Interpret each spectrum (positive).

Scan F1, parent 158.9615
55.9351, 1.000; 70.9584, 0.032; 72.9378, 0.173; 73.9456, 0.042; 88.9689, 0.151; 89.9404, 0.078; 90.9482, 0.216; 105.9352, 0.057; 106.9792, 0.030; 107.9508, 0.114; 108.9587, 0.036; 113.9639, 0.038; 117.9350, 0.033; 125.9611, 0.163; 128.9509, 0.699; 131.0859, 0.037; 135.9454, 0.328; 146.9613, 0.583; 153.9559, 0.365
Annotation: Reads as inorganic or metal-containing ion. RT 100 s.

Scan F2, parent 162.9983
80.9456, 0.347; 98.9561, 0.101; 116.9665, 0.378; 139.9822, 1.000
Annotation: Reads as inorganic or metal-containing ion. RT 101 s.

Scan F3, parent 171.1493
55.0550, 0.120 "C4H7+"; 69.0707, 0.031; 72.0451, 0.822 "C3H6NO+"; 83.0499, 0.130 "C5H7O+"; 83.0861, 0.214 "C6H11+"; 84.0532, 0.036; 85.0286, 0.034; 89.0715, 1.000 "C3H9N2O+"; 89.9401, 0.045; 95.0491, 0.030; 97.0288, 0.037; 107.9508, 0.047; 111.0442, 0.212; 111.0807, 0.031; 112.0477, 0.043; 125.0602, 0.031; 129.0741, 0.062; 130.9667, 0.053; 139.0391, 0.074; 148.9768, 0.211; 153.0535, 0.031; 171.1493, 0.889 "precursor"
Annotation: [M+H]+ of C9H18N2O; best candidate, uncertain: 3-Cyclohexyl-1,1-dimethylurea, CN(C)C(=O)NC1CCCCC1. RT 101 s.
Chance of each structure for C9H18N2O [M+H]+: 3-Cyclohexyl-1,1-dimethylurea, CN(C)C(=O)NC1CCCCC1 (0.63); none of these (0.37)

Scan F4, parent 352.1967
57.0706, 0.100 "C4H9+"; 58.0659, 0.045 "C3H8N+"; 70.0656, 0.039; 74.0605, 0.047 "C3H8NO+"; 74.0970, 1.000 "C4H12N+"; 87.0446, 0.038; 124.0760, 0.041 "C7H10NO+"; 136.0762, 0.042 "C8H10NO+"; 334.2033, 0.050
Annotation: Tentative composition C15H30NO8+. A better scan would help confirm this. RT 102 s.

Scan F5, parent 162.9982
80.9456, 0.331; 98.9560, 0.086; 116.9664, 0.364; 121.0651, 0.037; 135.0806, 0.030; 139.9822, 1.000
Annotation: Reads as inorganic or metal-containing ion. RT 107 s.

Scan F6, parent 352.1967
58.0656, 0.213 "C3H8N+"; 70.0294, 0.158 "C3H4NO+"; 70.0658, 0.130 "C4H8N+"; 74.0606, 0.123 "C3H8NO+"; 74.0971, 0.794 "C4H12N+"; 82.0655, 0.134 "C5H8N+"; 83.0495, 0.103 "C5H7O+"; 84.0452, 0.194 "C4H6NO+"; 87.0444, 0.373 "C4H7O2+"; 88.0762, 0.124 "C4H10NO+"; 98.0602, 0.111 "C5H8NO+"; 101.0599, 0.245 "C5H9O2+"; 120.0802, 0.119 "C8H10N+"; 122.0603, 0.135 "C7H8NO+"; 130.0863, 0.126 "C6H12NO2+"; 136.0399, 0.109 "C7H6NO2+"; 142.0853, 0.098; 142.9622, 0.099; 144.1016, 0.348 "C7H14NO2+"; 160.0969, 1.000 "C7H14NO3+"; 218.2653, 0.235; 229.0739, 0.132; 232.1313, 0.127; 292.1187, 0.099; 302.1207, 0.180; 315.1407, 0.100; 334.1328, 0.136; 334.1999, 0.158
Annotation: Tentative composition C15H30NO8+. RT 109 s.
Chance of each structure for C15H29NO8 [M+H]+: COC1OC(C)C(O)C(C)(O)C1OC1OC(C)C(O)C(OC)C1N (0.37); COC1OC(CO)C(OC2OC(CO)C(C)C(O)C2N)C(O)C1C (0.04); none of these (0.59)

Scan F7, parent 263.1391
59.0497, 0.013 "C3H7O+"; 86.0967, 0.019 "C5H12N+"; 87.0445, 0.097 "C4H7O2+"; 97.0656, 0.011 "C6H9O+"; 119.0851, 0.014 "C9H11+"; 121.0651, 0.012 "C8H9O+"; 147.0803, 0.011 "C10H11O+"; 158.0952, 0.013; 163.0864, 0.015 "C9H11N2O+"; 173.1089, 0.012; 181.0187, 0.012; 189.1038, 0.014; 201.1395, 0.021 "C13H17N2+"; 203.0829, 0.011 "C11H11N2O2+"; 203.1179, 0.023 "C12H15N2O+"; 205.0968, 0.016 "C11H13N2O2+"; 213.1018, 0.033 "C13H13N2O+"; 217.0993, 0.012; 217.1343, 0.016 "C13H17N2O+"; 219.1480, 0.021; 222.0295, 0.019; 227.0817, 0.017; 231.0776, 0.014; 231.1119, 0.063; 245.0945, 0.077; 245.1281, 0.124 "C14H17N2O2+"; 245.1565, 0.018; 263.1389, 1.000 "precursor"
Annotation: Ion C14H19N2O3+, likely [M+H]+ of C14H18N2O3; structure open. RT 111 s.

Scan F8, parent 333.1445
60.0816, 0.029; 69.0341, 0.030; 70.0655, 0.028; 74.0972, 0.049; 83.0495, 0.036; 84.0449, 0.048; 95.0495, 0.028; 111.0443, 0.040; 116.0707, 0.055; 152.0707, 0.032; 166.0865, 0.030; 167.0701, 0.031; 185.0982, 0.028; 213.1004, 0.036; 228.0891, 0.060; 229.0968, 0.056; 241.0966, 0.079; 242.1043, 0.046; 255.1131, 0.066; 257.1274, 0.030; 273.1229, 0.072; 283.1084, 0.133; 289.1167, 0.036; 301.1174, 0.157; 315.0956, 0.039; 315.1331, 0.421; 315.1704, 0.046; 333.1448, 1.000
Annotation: Ion C17H21N2O5+, likely [M+H]+ of C17H20N2O5; structure open. RT 113 s.

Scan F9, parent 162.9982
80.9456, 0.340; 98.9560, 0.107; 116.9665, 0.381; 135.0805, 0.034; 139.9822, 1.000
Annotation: Reads as inorganic or metal-containing ion. RT 114 s.

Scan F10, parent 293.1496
70.0658, 0.038 "C4H8N+"; 85.0290, 0.069 "C4H5O2+"; 87.0446, 0.039 "C4H7O2+"; 107.9699, 0.027; 124.0757, 0.031 "C7H10NO+"; 130.0865, 0.037 "C6H12NO2+"; 133.0655, 0.029 "C9H9O+"; 136.0763, 0.041 "C8H10NO+"; 145.1011, 0.026 "C11H13+"; 149.0233, 0.031 "C8H5O3+"; 201.0929, 0.026; 205.0986, 0.049 "C11H13N2O2+"; 215.0821, 0.026 "C12H11N2O2+"; 215.1181, 0.066 "C13H15N2O+"; 219.1109, 0.034; 231.1488, 0.087 "C14H19N2O+"; 233.0923, 0.085 "C12H13N2O3+"; 233.1285, 0.060 "C13H17N2O2+"; 243.0765, 0.034; 243.1129, 0.157 "C14H15N2O2+"; 247.1058, 0.034; 257.1266, 0.028; 258.1132, 0.044 "C15H16NO3+"; 261.0868, 0.062; 261.1247, 0.069 "C14H17N2O3+"; 275.1026, 0.095; 275.1389, 0.162 "C15H19N2O3+"; 293.1507, 1.000 "precursor"
Annotation: Ion C15H21N2O4+, likely [M+H]+ of C15H20N2O4; structure open. RT 115 s.

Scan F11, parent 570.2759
58.0658, 0.867 "C3H8N+"; 70.0657, 0.078 "C4H8N+"; 72.0809, 0.051 "C4H10N+"; 74.0971, 0.070 "C4H12N+"; 83.0496, 0.342 "C5H7O+"; 96.0809, 0.119 "C6H10N+"; 98.0606, 0.066 "C5H8NO+"; 99.0448, 0.059 "C5H7O2+"; 111.0442, 0.083 "C6H7O2+"; 112.0763, 0.055 "C6H10NO+"; 114.0918, 0.077 "C6H12NO+"; 124.0760, 0.850 "C7H10NO+"; 142.0866, 0.360 "C7H12NO2+"; 156.1018, 0.075 "C8H14NO2+"; 174.1125, 1.000 "C8H16NO3+"; 261.1784, 0.053; 303.3317, 0.067; 403.7815, 0.049; 449.2642, 0.045
Annotation: Tentative composition C24H44NO14+. RT 116 s.

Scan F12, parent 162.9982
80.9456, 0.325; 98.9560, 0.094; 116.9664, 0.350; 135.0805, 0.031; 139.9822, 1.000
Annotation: Reads as inorganic or metal-containing ion. RT 119 s.

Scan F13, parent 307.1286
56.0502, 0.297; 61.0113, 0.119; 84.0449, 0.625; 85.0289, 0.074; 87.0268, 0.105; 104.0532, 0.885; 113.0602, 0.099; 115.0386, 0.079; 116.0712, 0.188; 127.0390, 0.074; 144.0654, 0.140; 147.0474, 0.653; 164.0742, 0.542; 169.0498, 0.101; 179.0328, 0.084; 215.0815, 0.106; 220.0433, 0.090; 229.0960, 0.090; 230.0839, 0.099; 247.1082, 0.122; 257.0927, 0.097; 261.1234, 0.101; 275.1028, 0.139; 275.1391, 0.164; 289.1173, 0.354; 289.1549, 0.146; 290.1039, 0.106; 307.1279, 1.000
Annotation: Ion formula C15H19N2O5+; adduct and structure open. A better scan would help confirm this. RT 120 s.

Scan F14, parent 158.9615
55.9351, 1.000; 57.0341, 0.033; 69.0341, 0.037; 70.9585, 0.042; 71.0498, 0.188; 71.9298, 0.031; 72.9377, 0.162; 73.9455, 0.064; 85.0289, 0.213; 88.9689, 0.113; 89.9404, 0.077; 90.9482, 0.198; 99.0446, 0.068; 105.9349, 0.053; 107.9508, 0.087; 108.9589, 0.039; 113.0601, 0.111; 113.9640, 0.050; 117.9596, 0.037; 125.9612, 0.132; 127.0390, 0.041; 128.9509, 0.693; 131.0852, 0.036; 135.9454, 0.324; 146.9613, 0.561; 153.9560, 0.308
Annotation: Reads as inorganic or metal-containing ion. RT 120 s.

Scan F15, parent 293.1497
70.0657, 0.253 "C4H8N+"; 85.0289, 0.027 "C4H5O2+"; 97.0652, 0.019 "C6H9O+"; 105.0702, 0.019 "C8H9+"; 112.0761, 0.021 "C6H10NO+"; 130.0863, 0.059 "C6H12NO2+"; 131.0857, 0.020 "C10H11+"; 136.0753, 0.040 "C8H10NO+"; 140.0819, 0.085; 141.0855, 0.032; 146.0601, 0.028 "C9H8NO+"; 149.0238, 0.030 "C8H5O3+"; 154.0386, 0.020; 162.0917, 0.041 "C10H12NO+"; 215.0818, 0.023 "C12H11N2O2+"; 215.1184, 0.112 "C13H15N2O+"; 219.9140, 0.049; 231.1478, 0.038; 233.0910, 0.030; 233.1281, 0.062 "C13H17N2O2+"; 243.1130, 0.176 "C14H15N2O2+"; 247.1430, 0.038; 249.1600, 0.028 "C14H21N2O2+"; 261.1248, 0.099 "C14H17N2O3+"; 265.1539, 0.030; 275.1024, 0.053; 275.1382, 0.270; 293.1496, 1.000 "precursor"
Annotation: Ion formula C15H21N2O4+; adduct and structure open. RT 120 s.

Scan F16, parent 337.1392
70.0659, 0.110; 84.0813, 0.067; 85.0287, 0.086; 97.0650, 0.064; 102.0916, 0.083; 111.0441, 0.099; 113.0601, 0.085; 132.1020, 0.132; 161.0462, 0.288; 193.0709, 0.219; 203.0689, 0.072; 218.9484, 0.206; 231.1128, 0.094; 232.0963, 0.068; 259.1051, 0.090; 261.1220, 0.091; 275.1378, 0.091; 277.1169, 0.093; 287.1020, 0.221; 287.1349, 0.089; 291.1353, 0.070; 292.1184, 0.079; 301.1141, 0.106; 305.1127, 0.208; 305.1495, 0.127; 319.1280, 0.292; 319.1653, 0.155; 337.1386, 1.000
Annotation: Ion C16H21N2O6+, likely [M+H]+ of C16H20N2O6; structure open. RT 121 s.

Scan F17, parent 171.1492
55.0550, 0.098 "C4H7+"; 69.0340, 0.056 "C4H5O+"; 69.0702, 0.039; 72.0450, 0.817 "C3H6NO+"; 83.0497, 0.143 "C5H7O+"; 83.0861, 0.238 "C6H11+"; 89.0714, 1.000 "C3H9N2O+"; 89.9403, 0.047; 97.0287, 0.067; 97.0652, 0.052 "C6H9O+"; 101.0599, 0.049; 107.9508, 0.034; 111.0443, 0.254; 125.0602, 0.062; 125.9605, 0.043; 130.9666, 0.085; 139.0393, 0.112; 143.0340, 0.035; 148.9771, 0.191; 153.0548, 0.058; 157.0127, 0.056; 171.1492, 0.901 "precursor"
Annotation: [M+H]+ of C9H18N2O; best candidate, uncertain: 3-Cyclohexyl-1,1-dimethylurea, CN(C)C(=O)NC1CCCCC1. RT 122 s.
Chance of each structure for C9H18N2O [M+H]+: 3-Cyclohexyl-1,1-dimethylurea, CN(C)C(=O)NC1CCCCC1 (0.63); none of these (0.37)

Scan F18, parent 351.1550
70.0658, 0.054 "C4H8N+"; 74.0968, 0.148 "C4H12N+"; 95.0490, 0.053 "C6H7O+"; 110.0600, 0.051 "C6H8NO+"; 113.0597, 0.047 "C6H9O2+"; 124.0756, 0.076 "C7H10NO+"; 127.0395, 0.062 "C6H7O3+"; 134.1085, 0.049 "C10H14+•"; 143.0856, 0.061 "C11H11+"; 145.1011, 0.074 "C11H13+"; 152.0703, 0.064 "C8H10NO2+"; 162.0910, 0.085 "C10H12NO+"; 175.0763, 0.056 "C11H11O2+"; 176.8993, 0.051; 205.0968, 0.061 "C11H13N2O2+"; 259.1053, 0.055 "C11H17NO6+•"; 273.1210, 0.068 "C12H19NO6+•"; 301.1154, 0.111; 303.3381, 0.059; 305.1107, 0.076; 315.1294, 0.099; 319.0918, 0.074; 319.1301, 0.145 "C16H19N2O5+"; 333.1038, 0.136; 333.1452, 0.242 "C17H21N2O5+"; 333.1840, 0.053; 334.1338, 0.075; 351.1547, 1.000 "precursor"
Annotation: Ion C17H23N2O6+, likely [M+H]+ of C17H22N2O6; structure open. RT 123 s.
Chance of each structure for C17H22N2O6 [M+H]+: COCCNC(=O)c1c(-c2ccc(OC)c(OC)c2)noc1C(C)O (0.09); COC(=O)C1=C(Nc2ccc(C(C)O)cc2OC)C(=O)N(CCO)C1 (0.07); CCOc1cc(-c2noc(N)c2C(=O)OC)cc(OCC)c1OCC (0.03); none of these (0.81)

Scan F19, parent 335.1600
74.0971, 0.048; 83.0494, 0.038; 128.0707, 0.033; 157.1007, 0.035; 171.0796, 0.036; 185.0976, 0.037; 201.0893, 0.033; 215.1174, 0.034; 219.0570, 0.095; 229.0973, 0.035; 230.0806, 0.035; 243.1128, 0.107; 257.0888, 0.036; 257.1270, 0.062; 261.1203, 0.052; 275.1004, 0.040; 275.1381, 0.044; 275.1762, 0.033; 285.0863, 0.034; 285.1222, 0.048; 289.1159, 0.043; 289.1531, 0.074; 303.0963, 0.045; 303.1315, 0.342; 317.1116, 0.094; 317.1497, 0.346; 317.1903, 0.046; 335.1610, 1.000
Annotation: Ion C17H23N2O5+, likely [M+H]+ of C17H22N2O5; structure open. RT 124 s.

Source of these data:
Source given for the study: environmental samples
Instrument: Q Exactive HF
Study design: Non-targeted LC-MS/MS of dissolved organic matter from kelp forest seawater (solid phase extracts) and of algal extracts from two sites. Water was sampled at benthos and mid-water positions along a series of numbered positions.
Preparation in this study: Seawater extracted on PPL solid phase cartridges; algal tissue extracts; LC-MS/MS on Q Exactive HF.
Setting: kelp forest site 1
Extract: PPL solid phase extraction
Water position: Benthos
Material: seawater dissolved organic matter
Data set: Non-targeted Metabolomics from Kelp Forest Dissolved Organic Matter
